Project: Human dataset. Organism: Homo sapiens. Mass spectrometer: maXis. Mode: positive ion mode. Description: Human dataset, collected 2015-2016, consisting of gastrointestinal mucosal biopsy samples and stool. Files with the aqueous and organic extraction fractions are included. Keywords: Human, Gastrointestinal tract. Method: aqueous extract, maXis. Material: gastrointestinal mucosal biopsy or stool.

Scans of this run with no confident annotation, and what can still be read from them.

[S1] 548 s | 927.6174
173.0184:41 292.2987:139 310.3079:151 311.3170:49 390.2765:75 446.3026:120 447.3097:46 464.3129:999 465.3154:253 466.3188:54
Best ion formula, uncertain: C46H93N2O12P2+. (p = 0.53)

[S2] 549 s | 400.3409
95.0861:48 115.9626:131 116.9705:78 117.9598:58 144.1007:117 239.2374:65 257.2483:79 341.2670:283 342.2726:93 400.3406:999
Mass differences fit C3H9N to 341.2670. Assigned ions: 341.2670 C20H37O4+, 239.2374 C16H31O+, 144.1007 C7H14NO2+. Ion formula C23H46NO4+; adduct and structure open.

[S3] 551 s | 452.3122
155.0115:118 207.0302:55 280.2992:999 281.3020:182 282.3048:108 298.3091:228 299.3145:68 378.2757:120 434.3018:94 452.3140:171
Main product ions: 378.2757 C19H41NO4P+, 298.3091 C19H40NO+, 280.2992 C19H38N+. Best ion formula, uncertain: C22H47NO6P+. (p = 0.81)

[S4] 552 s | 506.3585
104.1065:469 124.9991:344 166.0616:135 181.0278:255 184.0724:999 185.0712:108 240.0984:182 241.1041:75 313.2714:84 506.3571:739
Probably LPC O-18:2, C26H52NO6P, as [M+H]+. (p = 0.89)

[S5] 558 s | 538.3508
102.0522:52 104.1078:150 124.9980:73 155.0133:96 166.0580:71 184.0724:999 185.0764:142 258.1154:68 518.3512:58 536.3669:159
C26H53NO8P+; most likely C26H52NO8P as [M+H]+. No structure assigned. (p = 0.80)

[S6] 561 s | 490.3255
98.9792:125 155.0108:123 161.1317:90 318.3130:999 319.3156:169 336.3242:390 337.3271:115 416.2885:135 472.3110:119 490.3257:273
A weak lead: LPE O-20:3, C25H48NO6P, [M+H]+. (p = 0.61)

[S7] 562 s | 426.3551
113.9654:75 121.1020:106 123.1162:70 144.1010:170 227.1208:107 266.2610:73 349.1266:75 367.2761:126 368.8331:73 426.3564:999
Best ion formula, uncertain: C25H48NO4+. A better scan would help confirm this.

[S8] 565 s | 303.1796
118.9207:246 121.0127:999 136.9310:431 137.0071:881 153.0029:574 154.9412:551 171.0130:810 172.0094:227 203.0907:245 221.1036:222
Fragments: 137.0071 C3H5O6+, 121.0127 C3H5O5+. Best ion formula, uncertain: C15H27O6+. Much of the strong signal is not assigned to this ion.
